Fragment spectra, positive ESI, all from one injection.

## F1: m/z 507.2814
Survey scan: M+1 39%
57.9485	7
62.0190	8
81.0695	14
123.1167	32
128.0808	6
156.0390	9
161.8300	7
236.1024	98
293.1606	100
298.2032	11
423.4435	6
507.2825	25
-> Fragments with one fitting formula: 123.1167 C9H15+, 81.0695 C6H9+. Tentative formulas, best first: C25H39N4O7+ (67% of fragment height). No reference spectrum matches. It comes off at 1.2 min. Collision energy 30.

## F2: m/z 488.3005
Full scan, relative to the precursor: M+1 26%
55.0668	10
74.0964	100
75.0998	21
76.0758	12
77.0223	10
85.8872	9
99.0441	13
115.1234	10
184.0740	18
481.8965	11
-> Tentative composition C28H42NO6+. A better scan would help confirm this. (p = 0.79). It comes off at 1.2 min. Collision energy 30.
Annotated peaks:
  74.0964 C4H12N+
  76.0758 C3H10NO+
  77.0223 C2H5O3+
  99.0441 C5H7O2+

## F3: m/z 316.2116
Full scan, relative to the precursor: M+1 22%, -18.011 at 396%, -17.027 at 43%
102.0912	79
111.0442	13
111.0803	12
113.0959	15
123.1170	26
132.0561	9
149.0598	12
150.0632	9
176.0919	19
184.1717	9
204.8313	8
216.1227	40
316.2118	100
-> [M+H]+ of C16H29NO5; a weak lead is COC(=O)CCC(=O)OCCN1C(C)(C)CC(O)CC1(C)C or something close to it. (p = 0.52). It comes off at 1.2 min. Collision energy 30.
Candidates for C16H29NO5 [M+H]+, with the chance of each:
  COC(=O)CCC(=O)OCCN1C(C)(C)CC(O)CC1(C)C (33%)
  C=C(CC(=O)OC)OOCCN1C(C)(C)CC(O)CC1(C)C (13%)
  CC1(C)CC(O)CC(C)(C)N1CCOC(=O)CCCC(=O)O (in silico) (4%)
  something else (50%)
Annotated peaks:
  102.0912 C5H12NO+
  111.0442 C6H7O2+
  111.0803 C7H11O+
  113.0959 C7H13O+
  123.1170 C9H15+ (loss of C7H15NO5)
  132.0561 C9H8O+•
  149.0598 C9H9O2+ (loss of C7H21NO3)
  176.0919 C7H14NO4+ (loss of C9H16O)
  216.1227 C10H18NO4+ (loss of C6H12O)
  316.2118 C16H30NO5+ precursor

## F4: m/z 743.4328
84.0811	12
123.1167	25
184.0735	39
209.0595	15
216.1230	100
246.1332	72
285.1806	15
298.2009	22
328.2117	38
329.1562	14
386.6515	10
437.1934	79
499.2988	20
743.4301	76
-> Fragments with one fitting formula: 123.1167 C9H15+, 84.0811 C5H10N+. No confident formula. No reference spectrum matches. It comes off at 1.2 min. Collision energy 30.

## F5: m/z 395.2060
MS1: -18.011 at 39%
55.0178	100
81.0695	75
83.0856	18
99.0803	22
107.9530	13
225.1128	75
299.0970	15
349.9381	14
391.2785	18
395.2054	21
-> Tentative composition C21H31O7+. (p = 0.85). It comes off at 1.3 min. Collision energy 30.
Annotated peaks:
  55.0178 C3H3O+
  81.0695 C6H9+
  83.0856 C6H11+
  99.0803 C6H11O+
  225.1128 C12H17O4+ (loss of C9H14O3)
  395.2054 C21H31O7+ precursor

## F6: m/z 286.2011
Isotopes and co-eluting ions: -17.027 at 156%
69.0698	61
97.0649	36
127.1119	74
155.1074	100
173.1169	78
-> C15H28NO4+; most likely C15H24O4 as [M+NH4]+. No structure assigned. (p = 0.96). It comes off at 1.2 min. Collision energy 30.
Annotated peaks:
  69.0698 C5H9+
  97.0649 C6H9O+ (loss of C9H19NO3)
  127.1119 C8H15O+ (loss of C7H13NO3)
  173.1169 C9H17O3+ (loss of C6H11NO)

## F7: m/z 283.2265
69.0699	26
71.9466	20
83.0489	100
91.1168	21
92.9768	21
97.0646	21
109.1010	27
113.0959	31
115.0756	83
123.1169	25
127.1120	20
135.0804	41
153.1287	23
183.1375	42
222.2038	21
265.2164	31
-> Tentative composition C17H31O3+. (p = 0.80) The spectrum may be mixed. It comes off at 1.2 min. Collision energy 30.
Annotated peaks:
  69.0699 C5H9+
  83.0489 C5H7O+
  97.0646 C6H9O+ (loss of C11H22O2)
  109.1010 C8H13+ (loss of C9H18O3)
  113.0959 C7H13O+ (loss of C10H18O2)
  115.0756 C6H11O2+ (loss of C11H20O)
  123.1169 C9H15+ (loss of C8H16O3)
  127.1120 C8H15O+ (loss of C9H16O2)
  135.0804 C9H11O+ (loss of C8H20O2)
  183.1375 C11H19O2+ (loss of C6H12O)
  265.2164 C17H29O2+ (loss of H2O)

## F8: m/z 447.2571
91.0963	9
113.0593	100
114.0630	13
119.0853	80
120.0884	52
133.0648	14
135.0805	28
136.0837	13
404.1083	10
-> C25H36NO6+; most likely C25H32O6 as [M+NH4]+. No structure assigned. What was isolated is the M+1 isotope of that ion. (p = 0.84). It comes off at 1.2 min. Collision energy 30.

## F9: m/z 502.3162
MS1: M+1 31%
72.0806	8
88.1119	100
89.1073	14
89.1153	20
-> Fragments with one fitting formula: 89.1073 C4H13N2+, 88.1119 C5H14N+, 72.0806 C4H10N+. No confident formula. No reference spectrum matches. It comes off at 1.2 min. Collision energy 30.

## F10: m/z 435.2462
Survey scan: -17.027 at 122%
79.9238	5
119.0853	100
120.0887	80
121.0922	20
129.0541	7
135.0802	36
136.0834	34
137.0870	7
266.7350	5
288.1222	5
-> Fragments with one fitting formula: 135.0802 C9H11O+, 129.0541 C6H9O3+, 119.0853 C9H11+. No confident formula. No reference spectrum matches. It comes off at 1.2 min. Collision energy 30.

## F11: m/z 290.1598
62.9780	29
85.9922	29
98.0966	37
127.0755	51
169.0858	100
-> Tentative composition C13H24NO6+. (p = 0.64) The spectrum may be mixed. It comes off at 1.2 min. Collision energy 30.
Candidates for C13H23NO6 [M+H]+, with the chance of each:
  diethyl 2-[(2S)-4-methyl-1-nitropentan-2-yl]propanedioate, CCOC(=O)C(C(=O)OCC)C(CC(C)C)C[N+](=O)[O-] (18%)
  something else (82%)
Annotated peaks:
  98.0966 C6H12N+ (loss of C7H12O6)
  127.0755 C7H11O2+ (loss of C6H13NO4)
  169.0858 C9H13O3+ (loss of C4H11NO3)

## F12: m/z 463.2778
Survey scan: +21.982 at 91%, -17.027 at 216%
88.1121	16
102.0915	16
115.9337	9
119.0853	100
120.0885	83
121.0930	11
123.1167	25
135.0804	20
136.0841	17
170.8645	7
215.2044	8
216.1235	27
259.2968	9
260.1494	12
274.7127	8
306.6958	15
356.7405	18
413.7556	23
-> Fragments with one fitting formula: 135.0804 C9H11O+, 123.1167 C9H15+, 119.0853 C9H11+, 102.0915 C5H12NO+, 88.1121 C5H14N+. No confident formula. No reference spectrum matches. It comes off at 1.2 min. Collision energy 30.

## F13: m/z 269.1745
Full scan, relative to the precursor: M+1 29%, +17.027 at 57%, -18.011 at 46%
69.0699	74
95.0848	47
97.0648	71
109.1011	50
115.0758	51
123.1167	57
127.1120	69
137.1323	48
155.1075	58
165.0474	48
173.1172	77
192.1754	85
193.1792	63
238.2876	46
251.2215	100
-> Tentative composition C15H25O4+. A better scan would help confirm this. (p = 0.89). It comes off at 1.2 min. Collision energy 30.
Annotated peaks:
  69.0699 C5H9+
  95.0848 C7H11+ (loss of C8H14O4)
  97.0648 C6H9O+ (loss of C9H16O3)
  109.1011 C8H13+ (loss of C7H12O4)
  115.0758 C6H11O2+ (loss of C9H14O2)
  123.1167 C9H15+ (loss of C6H10O4)
  127.1120 C8H15O+ (loss of C7H10O3)
  137.1323 C10H17+ (loss of C5H8O4)
  173.1172 C9H17O3+ (loss of C6H8O)

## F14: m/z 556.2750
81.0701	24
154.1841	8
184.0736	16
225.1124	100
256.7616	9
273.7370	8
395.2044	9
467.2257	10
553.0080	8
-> C27H42NO11+; most likely C27H38O11 as [M+NH4]+. No structure assigned. Likely class: Carboxylic acids and derivatives. (p = 0.82). It comes off at 1.2 min. Collision energy 30.
Candidates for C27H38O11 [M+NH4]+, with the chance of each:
  C=CC(=O)OCC(CC)(COCCC(=O)OCC(CC)(COC(=O)C=C)COC(=O)C=C)COC(=O)C=C (46%)
  C=CC(=O)OCCC(=O)OCC(CC)(COCC(CC)(COC(=O)C=C)COC(=O)C=C)COC(=O)C=C (in silico) (4%)
  something else (50%)
Annotated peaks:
  81.0701 C6H9+
  184.0736 C9H12O4+•
  225.1124 C12H17O4+
  467.2257 C24H35O9+ (loss of C3H7NO2)

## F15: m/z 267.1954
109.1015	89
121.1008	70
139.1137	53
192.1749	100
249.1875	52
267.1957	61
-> Tentative composition C16H27O3+. The spectrum may be mixed. It comes off at 1.3 min. Collision energy 30.

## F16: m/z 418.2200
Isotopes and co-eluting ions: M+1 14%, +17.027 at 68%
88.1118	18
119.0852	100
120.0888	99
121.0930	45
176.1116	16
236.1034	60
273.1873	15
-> Fragments with one fitting formula: 119.0852 C9H11+, 88.1118 C5H14N+. No confident formula. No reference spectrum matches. It comes off at 1.2 min. Collision energy 30.

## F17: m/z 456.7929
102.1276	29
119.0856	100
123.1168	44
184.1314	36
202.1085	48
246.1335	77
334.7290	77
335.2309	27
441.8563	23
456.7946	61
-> Fragments with one fitting formula: 123.1168 C9H15+, 119.0856 C9H11+, 102.1276 C6H16N+. No confident formula. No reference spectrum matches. It comes off at 1.2 min. Collision energy 30.

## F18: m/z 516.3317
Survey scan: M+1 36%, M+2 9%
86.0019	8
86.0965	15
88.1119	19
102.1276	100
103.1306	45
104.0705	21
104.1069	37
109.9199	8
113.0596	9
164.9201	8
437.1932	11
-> Fragments with one fitting formula: 113.0596 C6H9O2+, 104.1069 C5H14NO+, 104.0705 C4H10NO2+, 102.1276 C6H16N+, 88.1119 C5H14N+, 86.0965 C5H12N+. Commonly read as 104.1069 (choline), 86.0965 (leucine or isoleucine immonium), though other structures fit. No confident formula. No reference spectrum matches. It comes off at 1.2 min. Collision energy 30.

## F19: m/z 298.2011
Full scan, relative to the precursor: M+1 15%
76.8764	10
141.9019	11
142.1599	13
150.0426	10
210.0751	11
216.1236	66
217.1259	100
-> Composition C16H28NO4+; not identified further. This ion alone may not settle the call. Much of the strong signal is not assigned to this ion. It comes off at 1.2 min. Collision energy 30.

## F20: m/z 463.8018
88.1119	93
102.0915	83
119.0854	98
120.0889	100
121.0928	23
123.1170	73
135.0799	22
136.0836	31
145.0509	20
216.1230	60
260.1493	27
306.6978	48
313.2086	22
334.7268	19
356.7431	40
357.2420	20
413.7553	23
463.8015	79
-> Fragments with one fitting formula: 145.0509 C7H5N4+, 135.0799 C9H11O+, 123.1170 C9H15+, 119.0854 C9H11+, 102.0915 C5H12NO+, 88.1119 C5H14N+. No confident formula. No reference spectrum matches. The spectrum may be mixed. It comes off at 1.2 min. Collision energy 30.

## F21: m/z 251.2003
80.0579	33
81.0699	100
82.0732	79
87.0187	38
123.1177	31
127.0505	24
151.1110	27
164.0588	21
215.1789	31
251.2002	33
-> Tentative composition C16H27O2+. A better scan would help confirm this. The spectrum may be mixed. It comes off at 1.2 min. Collision energy 30.

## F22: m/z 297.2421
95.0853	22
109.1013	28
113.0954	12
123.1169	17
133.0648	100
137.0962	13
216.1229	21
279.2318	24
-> C18H33O3+; most likely C18H32O3 as [M+H]+. No structure assigned. (p = 0.70) The spectrum may be mixed. It comes off at 1.2 min. Collision energy 30.
Annotated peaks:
  95.0853 C7H11+
  109.1013 C8H13+ (loss of C10H20O3)
  113.0954 C7H13O+ (loss of C11H20O2)
  123.1169 C9H15+ (loss of C9H18O3)
  133.0648 C9H9O+ (loss of C9H24O2)
  137.0962 C9H13O+ (loss of C9H20O2)
  279.2318 C18H31O2+ (loss of H2O)

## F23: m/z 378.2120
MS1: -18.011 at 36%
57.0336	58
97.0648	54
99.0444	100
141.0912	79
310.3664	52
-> C17H32NO8+; most likely C17H28O8 as [M+NH4]+. No structure assigned. A better scan would help confirm this. (p = 0.86). It comes off at 1.2 min. Collision energy 30.
Candidates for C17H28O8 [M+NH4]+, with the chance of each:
  C(OCC(COCC1CO1)(COCC1CO1)COCC1CO1)C1CO1 (34%)
  CCC(=O)OCC(COC(=O)CC)(COC(=O)CC)COC(=O)CC (5%)
  something else (61%)
Annotated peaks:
  57.0336 C3H5O+
  97.0648 C6H9O+
  99.0444 C5H7O2+
  141.0912 C8H13O2+

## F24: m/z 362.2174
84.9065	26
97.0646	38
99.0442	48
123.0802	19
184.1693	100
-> Tentative composition C17H32NO7+. A better scan would help confirm this. (p = 0.84). It comes off at 1.2 min. Collision energy 30.
Annotated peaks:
  97.0646 C6H9O+
  99.0442 C5H7O2+
  123.0802 C8H11O+
  184.1693 C11H22NO+ (loss of C6H10O6)

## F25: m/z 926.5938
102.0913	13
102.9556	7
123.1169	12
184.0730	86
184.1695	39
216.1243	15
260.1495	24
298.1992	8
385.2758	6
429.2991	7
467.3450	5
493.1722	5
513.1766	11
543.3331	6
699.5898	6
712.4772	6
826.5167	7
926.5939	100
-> Fragments with one fitting formula: 123.1169 C9H15+, 102.0913 C5H12NO+. No confident formula. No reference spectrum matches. It comes off at 1.2 min. Collision energy 30.

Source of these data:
Organism: Caenorhabditis elegans
Instrument: Thermo Orbitrap ID-X Tribrid
Medium: NGM plates with OP50, 51 mM NaCl
Method: positive mode lipidomics, C18
Genotype: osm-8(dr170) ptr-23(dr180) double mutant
Time: day 1 adult
Material: whole worms (day 1 adults)
Run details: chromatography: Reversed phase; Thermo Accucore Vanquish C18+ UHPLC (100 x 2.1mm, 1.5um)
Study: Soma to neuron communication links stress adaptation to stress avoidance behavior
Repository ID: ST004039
